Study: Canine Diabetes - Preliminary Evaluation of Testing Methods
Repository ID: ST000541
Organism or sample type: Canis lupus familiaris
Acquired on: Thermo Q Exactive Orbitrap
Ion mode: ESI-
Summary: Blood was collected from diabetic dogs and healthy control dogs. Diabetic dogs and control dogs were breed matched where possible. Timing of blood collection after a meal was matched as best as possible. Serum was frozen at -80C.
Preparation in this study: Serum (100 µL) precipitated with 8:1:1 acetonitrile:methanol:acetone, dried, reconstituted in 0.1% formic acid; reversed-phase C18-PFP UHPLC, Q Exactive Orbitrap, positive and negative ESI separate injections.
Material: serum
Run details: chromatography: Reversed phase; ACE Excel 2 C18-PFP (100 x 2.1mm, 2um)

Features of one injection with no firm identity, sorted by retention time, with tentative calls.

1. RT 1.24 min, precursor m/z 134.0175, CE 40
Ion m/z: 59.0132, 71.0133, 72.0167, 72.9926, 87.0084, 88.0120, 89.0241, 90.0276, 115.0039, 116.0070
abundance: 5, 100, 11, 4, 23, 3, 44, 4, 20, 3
The ion is C4H5O5-. What was isolated is the M+1 isotope of that ion.

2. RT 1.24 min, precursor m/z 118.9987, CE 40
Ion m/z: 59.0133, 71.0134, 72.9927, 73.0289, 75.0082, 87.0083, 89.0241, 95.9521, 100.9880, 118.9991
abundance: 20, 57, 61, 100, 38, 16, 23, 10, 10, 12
The ion is C3H3O5-. The spectrum may be mixed.

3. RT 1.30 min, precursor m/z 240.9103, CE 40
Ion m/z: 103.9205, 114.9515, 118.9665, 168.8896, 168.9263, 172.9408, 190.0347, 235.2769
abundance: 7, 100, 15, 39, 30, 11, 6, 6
Likely inorganic or metal-containing ion. The spectrum may be mixed.

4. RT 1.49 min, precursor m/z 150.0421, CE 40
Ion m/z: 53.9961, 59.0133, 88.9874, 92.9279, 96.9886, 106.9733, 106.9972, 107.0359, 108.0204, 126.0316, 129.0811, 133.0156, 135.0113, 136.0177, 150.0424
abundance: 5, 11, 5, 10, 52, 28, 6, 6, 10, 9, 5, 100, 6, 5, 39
[M-H]- of C5H5N5O; a weak lead is guanine, Nc1nc(O)c2[nH]cnc2n1 or something close to it.
Annotated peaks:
m/z 107.0359 C4H3N4- loss of HNCO
m/z 108.0204 C4H2N3O- loss of CH2N2
m/z 150.0424 precursor
Candidates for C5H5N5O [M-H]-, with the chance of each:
0.45 guanine, Nc1nc(O)c2[nH]cnc2n1
0.55 something else

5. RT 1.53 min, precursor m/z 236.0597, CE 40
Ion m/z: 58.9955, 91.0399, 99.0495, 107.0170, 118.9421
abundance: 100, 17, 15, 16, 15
Mass differences fit C5H7NO3 to 107.0170. No confident formula. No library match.

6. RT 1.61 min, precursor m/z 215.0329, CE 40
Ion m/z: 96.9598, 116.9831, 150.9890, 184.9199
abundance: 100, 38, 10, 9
Likely inorganic or metal-containing ion.

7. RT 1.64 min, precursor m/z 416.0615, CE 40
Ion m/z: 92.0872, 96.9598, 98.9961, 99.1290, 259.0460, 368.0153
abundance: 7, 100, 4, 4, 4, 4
Formula candidates: C11H18N3O12S-, score 0.09. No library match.

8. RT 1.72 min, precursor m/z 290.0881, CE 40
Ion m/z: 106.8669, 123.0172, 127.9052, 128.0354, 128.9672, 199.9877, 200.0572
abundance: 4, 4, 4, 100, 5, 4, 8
Ion C11H16NO8-, likely [M-H]- of C11H17NO8; structure open.
Annotated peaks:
m/z 128.0354 C5H6NO3-
m/z 200.0572 C8H10NO5- loss of C3H6O3
Candidates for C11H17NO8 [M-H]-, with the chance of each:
0.20 O=C(O)C1CCC(=O)N1C1(CO)OC(CO)C(O)C1O
0.80 something else

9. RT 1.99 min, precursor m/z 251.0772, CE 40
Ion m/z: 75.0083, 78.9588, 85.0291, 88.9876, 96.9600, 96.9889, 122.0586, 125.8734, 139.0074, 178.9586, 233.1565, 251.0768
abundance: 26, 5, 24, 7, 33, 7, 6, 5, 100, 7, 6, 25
Best ion formula, uncertain: C9H15O8-. Much of the strong signal is not assigned to this ion.

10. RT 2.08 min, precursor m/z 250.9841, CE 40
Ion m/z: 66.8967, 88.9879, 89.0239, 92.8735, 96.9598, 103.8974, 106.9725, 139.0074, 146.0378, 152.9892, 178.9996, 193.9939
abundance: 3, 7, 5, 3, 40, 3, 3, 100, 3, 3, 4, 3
Best ion formula, uncertain: C5H8NaO8S-. This ion alone may not settle the call.
Annotated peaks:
m/z 88.9879 C2HO4-
m/z 89.0239 C3H5O3-
m/z 96.9598 HO4S-
m/z 139.0074 C3H7O4S-
m/z 178.9996 C3H8NaO5S- loss of C2O3

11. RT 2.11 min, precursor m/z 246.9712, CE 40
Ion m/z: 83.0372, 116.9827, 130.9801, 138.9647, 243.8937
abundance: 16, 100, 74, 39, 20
Likely inorganic or metal-containing ion. The spectrum may be mixed.

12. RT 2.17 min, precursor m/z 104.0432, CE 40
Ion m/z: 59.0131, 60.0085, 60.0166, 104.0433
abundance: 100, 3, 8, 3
Ion C4H7O3-, likely [M-H]- of C4H8O3; structure open. What was isolated is the M+1 isotope of that ion.

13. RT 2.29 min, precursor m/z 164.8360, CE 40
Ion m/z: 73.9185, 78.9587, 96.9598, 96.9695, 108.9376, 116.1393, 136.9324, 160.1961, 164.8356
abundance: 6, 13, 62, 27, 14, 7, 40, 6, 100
Likely inorganic or metal-containing ion.

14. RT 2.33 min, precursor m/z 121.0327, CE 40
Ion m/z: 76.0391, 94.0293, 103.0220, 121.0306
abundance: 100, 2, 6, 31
Best ion formula, uncertain: C4H9O2S-. Much of the strong signal is not assigned to this ion.

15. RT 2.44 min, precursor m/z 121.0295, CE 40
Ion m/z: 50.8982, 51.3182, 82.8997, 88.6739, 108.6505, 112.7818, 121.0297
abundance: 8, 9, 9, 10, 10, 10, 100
Best ion formula, uncertain: C7H5O2-. A better scan would help confirm this.

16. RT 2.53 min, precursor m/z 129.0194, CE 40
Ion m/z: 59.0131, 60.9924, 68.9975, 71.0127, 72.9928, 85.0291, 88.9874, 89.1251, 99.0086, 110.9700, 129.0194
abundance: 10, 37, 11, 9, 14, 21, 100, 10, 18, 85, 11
Best ion formula, uncertain: C5H5O4-. The spectrum may be mixed.
Annotated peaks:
m/z 59.0131 C2H3O2- loss of C3H2O2
m/z 60.9924 CHO3- loss of C4H4O
m/z 68.9975 C3HO2- loss of C2H4O2
m/z 72.9928 C2HO3- loss of C3H4O
m/z 85.0291 C4H5O2- loss of CO2
m/z 88.9874 C2HO4- loss of C3H4
m/z 99.0086 C4H3O3- loss of CH2O
m/z 129.0194 precursor
